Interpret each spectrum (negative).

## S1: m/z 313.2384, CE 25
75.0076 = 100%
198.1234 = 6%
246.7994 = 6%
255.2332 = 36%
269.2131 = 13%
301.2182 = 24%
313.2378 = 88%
Ion C18H33O4-, likely [M-H]- of C18H34O4; structure open. tR 6.6 min.

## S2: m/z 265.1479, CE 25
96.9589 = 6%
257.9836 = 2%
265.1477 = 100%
Ion formula C12H25O4S-; adduct and structure open. This scan alone may not settle the call. tR 6.7 min.

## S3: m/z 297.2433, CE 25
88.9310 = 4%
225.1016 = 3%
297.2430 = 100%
Ion formula probably C18H33O3-. This scan alone may not settle the call. tR 6.7 min.

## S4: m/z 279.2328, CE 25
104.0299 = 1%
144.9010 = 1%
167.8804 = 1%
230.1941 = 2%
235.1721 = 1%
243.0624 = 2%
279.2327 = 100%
Ion formula probably C18H31O2-. This scan alone may not settle the call. tR 6.6 min.

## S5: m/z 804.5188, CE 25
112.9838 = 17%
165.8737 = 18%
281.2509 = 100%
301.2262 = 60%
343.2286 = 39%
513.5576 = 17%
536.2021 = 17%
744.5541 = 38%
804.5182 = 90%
Ion formula C45H75NO9P-; adduct and structure open. tR 6.6 min.

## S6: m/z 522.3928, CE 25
78.9577 = 2%
108.9402 = 1%
110.9464 = 1%
140.0109 = 2% <C2H7NO4P->
227.2867 = 2%
301.2301 = 3%
461.3409 = 4% <C25H50O5P- (C2H7NO lost)>
465.2324 = 1%
522.3926 = 100% <C27H57NO6P- (precursor)>
Ion formula probably C27H57NO6P-. tR 6.6 min.
Chance of each structure for C27H58NO6P [M-H]-: 0.15 Edelfosine, CCCCCCCCCCCCCCCCCCOCC(COP(=O)([O-])OCC[N+](C)(C)C)OC; 0.85 not listed

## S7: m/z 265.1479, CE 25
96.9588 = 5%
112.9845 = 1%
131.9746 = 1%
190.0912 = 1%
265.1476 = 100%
Ion formula probably C12H25O4S-. tR 6.6 min.

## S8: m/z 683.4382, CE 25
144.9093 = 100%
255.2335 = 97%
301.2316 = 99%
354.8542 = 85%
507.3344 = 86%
Ion formula probably C37H63O11-. Much of the strong signal is not assigned to this ion. tR 6.7 min.

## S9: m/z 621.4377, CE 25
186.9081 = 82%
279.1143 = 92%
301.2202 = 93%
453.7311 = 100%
Ion formula probably C36H61O8-. This scan alone may not settle the call. tR 6.6 min.

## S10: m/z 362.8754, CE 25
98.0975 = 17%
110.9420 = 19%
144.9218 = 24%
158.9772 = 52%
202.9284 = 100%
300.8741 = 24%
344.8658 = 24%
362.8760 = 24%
Likely inorganic or metal-containing ion. tR 6.7 min.

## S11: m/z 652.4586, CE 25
101.9737 = 13%
367.3569 = 100% <C24H47O2->
520.7304 = 12%
592.4382 = 38% <C38H58NO4- (C2H4O2 lost)>
Ion formula probably C40H62NO6-. tR 6.7 min.

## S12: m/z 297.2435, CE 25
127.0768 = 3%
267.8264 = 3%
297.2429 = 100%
Ion formula probably C18H33O3-. This scan alone may not settle the call. tR 6.5 min.

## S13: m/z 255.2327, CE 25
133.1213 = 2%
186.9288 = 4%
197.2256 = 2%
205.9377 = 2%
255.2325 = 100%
Likely inorganic or metal-containing ion. This scan alone may not settle the call. tR 6.5 min.

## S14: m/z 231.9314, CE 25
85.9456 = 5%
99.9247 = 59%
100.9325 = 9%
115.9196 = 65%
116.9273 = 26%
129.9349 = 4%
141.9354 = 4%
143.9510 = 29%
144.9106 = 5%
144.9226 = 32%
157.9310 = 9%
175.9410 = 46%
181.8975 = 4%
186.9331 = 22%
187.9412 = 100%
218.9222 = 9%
Likely inorganic or metal-containing ion. tR 6.8 min.

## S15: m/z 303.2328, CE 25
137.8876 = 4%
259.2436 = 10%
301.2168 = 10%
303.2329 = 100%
Ion formula C20H31O2-; adduct and structure open. May be an in-source fragment. tR 6.8 min.

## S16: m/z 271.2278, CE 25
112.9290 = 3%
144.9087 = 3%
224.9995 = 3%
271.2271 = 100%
Ion formula probably C16H31O3-. This scan alone may not settle the call. tR 6.7 min.

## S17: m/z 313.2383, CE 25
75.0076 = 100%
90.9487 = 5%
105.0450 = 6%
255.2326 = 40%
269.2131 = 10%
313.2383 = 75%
Ion C18H33O4-, likely [M-H]- of C18H34O4; structure open. tR 6.7 min.

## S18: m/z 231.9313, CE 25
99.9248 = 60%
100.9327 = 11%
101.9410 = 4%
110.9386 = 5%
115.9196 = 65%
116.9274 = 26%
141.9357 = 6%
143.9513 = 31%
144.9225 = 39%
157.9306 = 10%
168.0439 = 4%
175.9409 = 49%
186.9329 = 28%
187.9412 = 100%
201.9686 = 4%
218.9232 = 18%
Likely inorganic or metal-containing ion. tR 6.6 min.

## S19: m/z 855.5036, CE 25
80.8936 = 4%
152.9951 = 10% <C3H6O5P->
197.2387 = 5%
223.0009 = 6% <C6H8O7P->
241.0116 = 19% <C6H10O8P->
255.2327 = 15% <C16H31O2->
301.2317 = 9%
303.2327 = 11% <C20H31O2->
391.2256 = 9% <C19H36O6P->
504.4049 = 5%
553.2764 = 13% <C25H46O11P->
855.5023 = 100% <C45H76O13P- (precursor)>
Ion C45H76O13P-, likely [M-H]- of C45H77O13P; structure open. Class: Glycerophospholipids. tR 6.7 min.

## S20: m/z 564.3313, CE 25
279.2328 = 100% <C18H31O2->
301.2060 = 34%
504.3104 = 62% <C25H47NO7P- (C2H4O2 lost)>
534.3073 = 16%
Likely the lipid LPC 18:2 (C26H50NO7P, [M+HCOO]-). tR 6.7 min.

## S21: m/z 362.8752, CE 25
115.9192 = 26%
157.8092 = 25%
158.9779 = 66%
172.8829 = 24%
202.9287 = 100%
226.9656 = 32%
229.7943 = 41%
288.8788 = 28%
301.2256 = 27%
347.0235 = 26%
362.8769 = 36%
Likely inorganic or metal-containing ion. tR 6.6 min.

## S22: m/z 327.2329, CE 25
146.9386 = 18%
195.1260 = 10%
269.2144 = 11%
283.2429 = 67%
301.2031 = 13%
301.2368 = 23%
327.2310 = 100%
Ion C22H31O2-, likely [M-H]- of C22H32O2; structure open. tR 6.7 min.

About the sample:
Sample origin: Mus musculus
Instrument: Thermo Q Exactive Plus Orbitrap
Run details: genotype: wild type; treatment: 24 h fasting then N-acetylcysteine; time: 3 h NAC; material: liver; method: negative mode, reversed phase C18; chromatography: Reversed phase; ACQUITY UPLC CSH C18 (100 x 2.1mm,1.7um)
Study: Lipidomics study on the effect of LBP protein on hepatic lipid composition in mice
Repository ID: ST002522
